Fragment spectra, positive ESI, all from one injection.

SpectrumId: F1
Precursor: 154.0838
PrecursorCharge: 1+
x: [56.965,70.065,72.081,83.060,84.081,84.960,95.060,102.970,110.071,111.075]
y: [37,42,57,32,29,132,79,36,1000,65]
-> Best ion formula, uncertain: C6H13NNaO2+. This ion alone may not settle the call. Confidence 0.87. Eluted at 0.4 min.
Peak formulas, by exact mass: 70.065 C4H8N+ loss of C2H5NaO2; 72.081 C4H10N+ loss of C2H3NaO2

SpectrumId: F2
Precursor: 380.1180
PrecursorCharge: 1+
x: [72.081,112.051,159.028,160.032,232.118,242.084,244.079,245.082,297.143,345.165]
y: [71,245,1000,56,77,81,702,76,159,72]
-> By mass alone: 72.081 C4H10N+. Eluted at 0.4 min.

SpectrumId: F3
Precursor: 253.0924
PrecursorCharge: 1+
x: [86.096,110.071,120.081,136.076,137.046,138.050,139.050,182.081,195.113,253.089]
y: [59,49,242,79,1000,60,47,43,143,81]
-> Likely Deoxyinosine, O=c1[nH]cnc2c1ncn2C1CC(O)C(CO)O1 or a close isomer (C10H12N4O4, [M+H]+). Class: Purine nucleosides. Confidence 0.73. Eluted at 0.5 min.
Peak formulas, by exact mass: 110.071 C5H8N3+; 120.081 C8H10N+; 136.076 C8H10NO+; 137.046 C5H5N4O+; 182.081 C9H12NO3+ loss of CHN3O
Chance of each structure for C10H12N4O4 [M+H]+: Deoxyinosine, O=c1[nH]cnc2c1ncn2C1CC(O)C(CO)O1, p=0.37; none of these, p=0.63

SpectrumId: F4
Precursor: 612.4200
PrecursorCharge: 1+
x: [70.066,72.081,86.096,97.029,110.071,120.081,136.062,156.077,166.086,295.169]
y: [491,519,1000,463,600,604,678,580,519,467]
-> By mass alone: 120.081 C8H10N+, 97.029 C5H5O2+, 86.096 C5H12N+, 72.081 C4H10N+, 70.066 C4H8N+. Often a marker: 120.081 (phenylalanine immonium), 86.096 (leucine or isoleucine immonium), 70.066 (proline immonium); isomers are possible. Eluted at 0.6 min.

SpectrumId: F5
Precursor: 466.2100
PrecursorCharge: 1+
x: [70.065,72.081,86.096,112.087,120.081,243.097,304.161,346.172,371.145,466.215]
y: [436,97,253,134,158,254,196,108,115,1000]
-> Best ion formula, uncertain: C17H32N5O10+. A better scan would help confirm this. Confidence 0.73. Eluted at 0.6 min.
Peak formulas, by exact mass: 70.065 C4H8N+; 72.081 C4H10N+; 86.096 C5H12N+; 112.087 C5H10N3+; 120.081 C8H10N+; 243.097 C10H15N2O5+; 304.161 C11H22N5O5+; 371.145 C16H23N2O8+ loss of CH9N3O2; 466.215 precursor
Chance of each structure for C17H31N5O10 [M+H]+: N=C(N)NCCCC(NCC(=O)C(O)C(O)C(O)CO)C(=O)NC(CCC(=O)O)C(=O)O (in silico), p=0.06; NC(N)=NCCCC(NCC1(O)OCC(O)C(O)C1O)C(=O)NC(CCC(=O)O)C(=O)O (in silico), p=0.05; none of these, p=0.89

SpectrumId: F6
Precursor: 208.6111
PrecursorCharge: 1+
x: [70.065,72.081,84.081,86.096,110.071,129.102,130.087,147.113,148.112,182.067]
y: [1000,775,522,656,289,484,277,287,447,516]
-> Unknown. Eluted at 0.6 min.

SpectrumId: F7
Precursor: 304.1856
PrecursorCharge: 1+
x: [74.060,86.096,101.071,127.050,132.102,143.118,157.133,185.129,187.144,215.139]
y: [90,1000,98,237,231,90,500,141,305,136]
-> Likely formula C13H25N3O5 ([M+H]+, ion C13H26N3O5+). Class: Polypeptides. Confidence 0.97. Eluted at 0.7 min.
Peak formulas, by exact mass: 74.060 C3H8NO+; 86.096 C5H12N+; 101.071 C4H9N2O+; 127.050 C5H7N2O2+; 132.102 C6H14NO2+; 143.118 C7H15N2O+; 157.133 C8H17N2O+; 185.129 C9H17N2O2+; 187.144 C9H19N2O2+; 215.139 C10H19N2O3+ loss of C3H7NO2
Chance of each structure for C13H25N3O5 [M+H]+: Ile-Ala-Thr, CCC(C)C(N)C(=O)NC(C)C(=O)NC(C(=O)O)C(C)O, p=0.23; Ile-Thr-Ala, CCC(C)C(N)C(=O)NC(C(=O)NC(C)C(=O)O)C(C)O, p=0.04; none of these, p=0.73

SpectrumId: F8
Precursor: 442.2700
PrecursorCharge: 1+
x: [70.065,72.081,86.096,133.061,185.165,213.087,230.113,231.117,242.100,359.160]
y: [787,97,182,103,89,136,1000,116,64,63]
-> Formula candidates: C25H36N3O4+ (score 0.23, explains 86%). By mass alone: 86.096 C5H12N+, 72.081 C4H10N+, 70.065 C4H8N+. Often a marker: 86.096 (leucine or isoleucine immonium), 70.065 (proline immonium); isomers are possible. Eluted at 0.7 min.

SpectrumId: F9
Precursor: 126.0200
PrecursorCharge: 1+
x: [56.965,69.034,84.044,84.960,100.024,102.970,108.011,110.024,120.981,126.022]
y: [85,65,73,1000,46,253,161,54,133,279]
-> Likely formula C2H7NO3S ([M+H]+, ion C2H8NO3S+). Some main peaks are unassigned, so the spectrum may be mixed. Eluted at 0.8 min.

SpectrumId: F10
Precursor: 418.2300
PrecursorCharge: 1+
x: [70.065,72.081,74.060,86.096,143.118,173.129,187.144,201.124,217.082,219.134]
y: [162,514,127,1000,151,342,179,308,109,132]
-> Likely formula C17H31N5O7 ([M+H]+, ion C17H32N5O7+). Class: Polypeptides. A better scan would help confirm this. Confidence 0.92. Eluted at 0.8 min.
Peak formulas, by exact mass: 70.065 C4H8N+; 72.081 C4H10N+; 74.060 C3H8NO+; 86.096 C5H12N+; 143.118 C7H15N2O+; 173.129 C8H17N2O2+; 187.144 C9H19N2O2+; 201.124 C9H17N2O3+; 217.082 C8H13N2O5+; 219.134 C9H19N2O4+
Chance of each structure for C17H31N5O7 [M+H]+: CC(C)CC(NC(=O)C(N)C(C)O)C(=O)NC(CC(N)=O)C(=O)NC(C)C(=O)O (in silico), p=0.09; CCC(C)C(NC(=O)C(N)C(C)O)C(=O)NC(CC(N)=O)C(=O)NC(C)C(=O)O (in silico), p=0.03; none of these, p=0.88

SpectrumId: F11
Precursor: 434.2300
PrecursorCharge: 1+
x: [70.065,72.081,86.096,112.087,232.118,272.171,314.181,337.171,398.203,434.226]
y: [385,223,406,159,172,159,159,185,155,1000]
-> By mass alone: 86.096 C5H12N+, 72.081 C4H10N+, 70.065 C4H8N+. Often a marker: 86.096 (leucine or isoleucine immonium), 70.065 (proline immonium); isomers are possible. Eluted at 0.8 min.

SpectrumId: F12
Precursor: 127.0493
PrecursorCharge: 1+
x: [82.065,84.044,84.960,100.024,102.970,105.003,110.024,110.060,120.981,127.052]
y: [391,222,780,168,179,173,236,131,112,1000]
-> Losses from the precursor: NH3 to 110.024, HNCO to 84.044. By mass alone: 110.024 C5H4NO2+, 84.044 C4H6NO+. Often a marker: 84.044 (glutamate or glutamine fragment); isomers are possible. Eluted at 0.9 min.

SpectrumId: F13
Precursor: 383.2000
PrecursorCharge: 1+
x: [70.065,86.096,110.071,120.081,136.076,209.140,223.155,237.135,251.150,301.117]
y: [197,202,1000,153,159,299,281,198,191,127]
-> Best ion formula, uncertain: C16H27N6O5+. Confidence 0.72. Eluted at 1.0 min.
Peak formulas, by exact mass: 70.065 C4H8N+; 86.096 C5H12N+; 110.071 C5H8N3+; 120.081 C8H10N+; 136.076 C8H10NO+; 237.135 C11H17N4O2+; 251.150 C12H19N4O2+

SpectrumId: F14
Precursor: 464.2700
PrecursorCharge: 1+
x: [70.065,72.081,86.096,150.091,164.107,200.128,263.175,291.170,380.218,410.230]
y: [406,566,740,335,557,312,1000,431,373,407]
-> By mass alone: 86.096 C5H12N+, 72.081 C4H10N+, 70.065 C4H8N+. Often a marker: 86.096 (leucine or isoleucine immonium), 70.065 (proline immonium); isomers are possible. Eluted at 1.0 min.

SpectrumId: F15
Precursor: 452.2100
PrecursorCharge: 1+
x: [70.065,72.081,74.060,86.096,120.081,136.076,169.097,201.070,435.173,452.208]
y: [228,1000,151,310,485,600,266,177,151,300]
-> Best ion formula, uncertain: C23H34NO6S+. The call may need more than this one scan. Confidence 0.64. Eluted at 1.1 min.
Peak formulas, by exact mass: 70.065 C4H8N+; 72.081 C4H10N+; 74.060 C3H8NO+; 86.096 C5H12N+; 120.081 C8H10N+; 136.076 C8H10NO+; 201.070 C16H9+; 452.208 precursor

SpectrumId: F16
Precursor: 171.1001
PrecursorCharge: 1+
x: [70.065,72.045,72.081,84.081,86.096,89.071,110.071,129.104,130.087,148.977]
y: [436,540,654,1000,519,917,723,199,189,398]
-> No annotation. Eluted at 1.3 min.

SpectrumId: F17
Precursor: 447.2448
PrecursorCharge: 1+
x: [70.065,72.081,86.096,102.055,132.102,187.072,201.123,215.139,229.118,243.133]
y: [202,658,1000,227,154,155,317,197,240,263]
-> Likely formula C19H34N4O8 ([M+H]+, ion C19H35N4O8+). Confidence 0.82. Eluted at 1.3 min.
Peak formulas, by exact mass: 70.065 C4H8N+; 72.081 C4H10N+; 86.096 C5H12N+; 102.055 C4H8NO2+; 132.102 C6H14NO2+; 187.072 C7H11N2O4+; 201.123 C9H17N2O3+; 215.139 C10H19N2O3+; 229.118 C10H17N2O4+; 243.133 C11H19N2O4+

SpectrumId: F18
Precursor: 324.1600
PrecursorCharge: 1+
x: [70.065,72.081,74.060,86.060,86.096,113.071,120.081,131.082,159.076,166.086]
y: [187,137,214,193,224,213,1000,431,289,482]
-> Best ion formula, uncertain: C12H26N3O5S+. This ion alone may not settle the call. Confidence 0.57. Eluted at 1.4 min.
Peak formulas, by exact mass: 70.065 C4H8N+; 72.081 C4H10N+; 74.060 C3H8NO+; 86.060 C4H8NO+; 86.096 C5H12N+; 113.071 C5H9N2O+; 120.081 C8H10N+; 131.082 C5H11N2O2+; 159.076 C6H11N2O3+; 166.086 C9H12NO2+

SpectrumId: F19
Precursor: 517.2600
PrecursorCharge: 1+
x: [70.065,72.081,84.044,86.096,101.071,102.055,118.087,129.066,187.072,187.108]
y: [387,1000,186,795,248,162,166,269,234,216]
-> Best ion formula, uncertain: C21H37N6O9+. The call may need more than this one scan. Confidence 0.62. Eluted at 1.4 min.
Peak formulas, by exact mass: 70.065 C4H8N+; 72.081 C4H10N+; 84.044 C4H6NO+; 86.096 C5H12N+; 101.071 C4H9N2O+; 102.055 C4H8NO2+; 118.087 C5H12NO2+; 129.066 C5H9N2O2+; 187.108 C8H15N2O3+

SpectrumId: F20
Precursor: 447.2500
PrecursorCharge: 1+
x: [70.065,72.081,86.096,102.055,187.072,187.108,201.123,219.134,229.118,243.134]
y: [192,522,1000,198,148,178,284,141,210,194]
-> By mass alone: 102.055 C4H8NO2+, 86.096 C5H12N+, 72.081 C4H10N+, 70.065 C4H8N+. Often a marker: 86.096 (leucine or isoleucine immonium), 70.065 (proline immonium); isomers are possible. Eluted at 1.4 min.

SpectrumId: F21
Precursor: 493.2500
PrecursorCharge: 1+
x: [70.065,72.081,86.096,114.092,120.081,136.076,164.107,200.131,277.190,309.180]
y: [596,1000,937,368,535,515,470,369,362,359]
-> By mass alone: 120.081 C8H10N+, 86.096 C5H12N+, 72.081 C4H10N+, 70.065 C4H8N+. Often a marker: 120.081 (phenylalanine immonium), 86.096 (leucine or isoleucine immonium), 70.065 (proline immonium); isomers are possible. Eluted at 1.4 min.

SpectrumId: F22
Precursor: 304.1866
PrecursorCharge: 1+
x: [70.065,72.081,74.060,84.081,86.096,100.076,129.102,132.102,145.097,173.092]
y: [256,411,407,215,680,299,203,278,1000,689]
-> Likely formula C13H25N3O5 ([M+H]+, ion C13H26N3O5+). Confidence 0.74. Eluted at 1.5 min.
Peak formulas, by exact mass: 70.065 C4H8N+; 72.081 C4H10N+; 74.060 C3H8NO+; 84.081 C5H10N+; 86.096 C5H12N+; 100.076 C5H10NO+; 129.102 C6H13N2O+; 132.102 C6H14NO2+; 145.097 C6H13N2O2+; 173.092 C7H13N2O3+

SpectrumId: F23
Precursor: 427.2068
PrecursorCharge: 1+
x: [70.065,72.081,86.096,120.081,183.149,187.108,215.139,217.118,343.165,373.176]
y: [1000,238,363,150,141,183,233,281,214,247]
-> Formula candidates: C20H31N2O8+ (score 0.17, explains 100%). Losses from the precursor: 3 H2O to 373.176. By mass alone: 120.081 C8H10N+, 86.096 C5H12N+, 72.081 C4H10N+, 70.065 C4H8N+. Often a marker: 86.096 (leucine or isoleucine immonium), 70.065 (proline immonium); isomers are possible. Eluted at 1.5 min.

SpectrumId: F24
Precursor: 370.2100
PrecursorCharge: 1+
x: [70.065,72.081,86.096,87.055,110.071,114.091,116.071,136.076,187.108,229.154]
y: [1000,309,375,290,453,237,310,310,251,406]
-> By mass alone: 116.071 C5H10NO2+, 87.055 C3H7N2O+, 86.096 C5H12N+, 72.081 C4H10N+, 70.065 C4H8N+. Often a marker: 86.096 (leucine or isoleucine immonium), 70.065 (proline immonium); isomers are possible. Eluted at 1.6 min.

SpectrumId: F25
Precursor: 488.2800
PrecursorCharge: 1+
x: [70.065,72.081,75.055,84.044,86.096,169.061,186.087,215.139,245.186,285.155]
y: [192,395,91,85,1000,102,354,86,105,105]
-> By mass alone: 86.096 C5H12N+, 84.044 C4H6NO+, 75.055 C2H7N2O+, 72.081 C4H10N+, 70.065 C4H8N+. Often a marker: 86.096 (leucine or isoleucine immonium), 70.065 (proline immonium); isomers are possible. Eluted at 1.6 min.

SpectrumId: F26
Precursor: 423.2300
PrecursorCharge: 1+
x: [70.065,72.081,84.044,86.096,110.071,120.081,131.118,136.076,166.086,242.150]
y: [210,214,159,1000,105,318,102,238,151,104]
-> Formula candidates: C22H35N2O4S+ (score 0.12, explains 97%). By mass alone: 120.081 C8H10N+, 86.096 C5H12N+, 84.044 C4H6NO+, 72.081 C4H10N+, 70.065 C4H8N+. Often a marker: 120.081 (phenylalanine immonium), 86.096 (leucine or isoleucine immonium), 84.044 (glutamate or glutamine fragment); isomers are possible. Eluted at 1.8 min.

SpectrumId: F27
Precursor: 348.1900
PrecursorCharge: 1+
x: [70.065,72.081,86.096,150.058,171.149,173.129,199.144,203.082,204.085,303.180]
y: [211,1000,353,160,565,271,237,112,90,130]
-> Best ion formula, uncertain: C18H26N3O4+. This ion alone may not settle the call. Confidence 0.71. Eluted at 1.8 min.
Peak formulas, by exact mass: 70.065 C4H8N+; 72.081 C4H10N+; 86.096 C5H12N+; 171.149 C9H19N2O+; 173.129 C8H17N2O2+; 199.144 C10H19N2O2+; 203.082 C11H11N2O2+

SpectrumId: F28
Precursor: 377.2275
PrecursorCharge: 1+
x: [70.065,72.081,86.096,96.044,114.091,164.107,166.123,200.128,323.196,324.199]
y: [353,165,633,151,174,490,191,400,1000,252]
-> Likely formula C17H32N2O7 ([M+H]+, ion C17H33N2O7+). Confidence 0.88. Eluted at 1.9 min.
Peak formulas, by exact mass: 70.065 C4H8N+; 72.081 C4H10N+; 86.096 C5H12N+; 96.044 C5H6NO+; 114.091 C6H12NO+; 164.107 C10H14NO+; 166.123 C10H16NO+; 200.128 C10H18NO3+; 323.196 C17H27N2O4+ loss of 3 H2O

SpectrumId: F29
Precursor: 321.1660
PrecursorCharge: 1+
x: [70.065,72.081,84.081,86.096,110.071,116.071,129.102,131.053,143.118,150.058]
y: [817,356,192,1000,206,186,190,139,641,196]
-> Formula candidates: C13H25N2O7+ (score 0.22, explains 84%). By mass alone: 116.071 C5H10NO2+, 86.096 C5H12N+, 84.081 C5H10N+, 72.081 C4H10N+, 70.065 C4H8N+. Often a marker: 86.096 (leucine or isoleucine immonium), 84.081 (lysine or pipecolate immonium), 70.065 (proline immonium); isomers are possible. Eluted at 2.0 min.

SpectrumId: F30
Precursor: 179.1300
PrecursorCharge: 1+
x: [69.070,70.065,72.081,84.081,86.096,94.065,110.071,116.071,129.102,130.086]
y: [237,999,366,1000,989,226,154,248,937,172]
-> Best ion formula, uncertain: C9H15N4+. The call may need more than this one scan. Confidence 0.57. Eluted at 2.0 min.
Peak formulas, by exact mass: 69.070 C5H9+; 70.065 C4H8N+; 72.081 C4H10N+; 84.081 C5H10N+ loss of C4H5N3; 86.096 C5H12N+ loss of C4H3N3; 94.065 C6H8N+ loss of C3H7N3; 110.071 C5H8N3+ loss of C4H7N

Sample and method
Organism or sample type: Mus musculus
MS platform: Q Exactive
This injection: health: obstructive sleep apnea model; genotype: Ldlr knockout; medium: high-fat diet; treatment: intermittent hypoxia and hypercapnia; method: RPLC positive mode Q Exactive; material: feces; time: age 14 weeks
Dataset: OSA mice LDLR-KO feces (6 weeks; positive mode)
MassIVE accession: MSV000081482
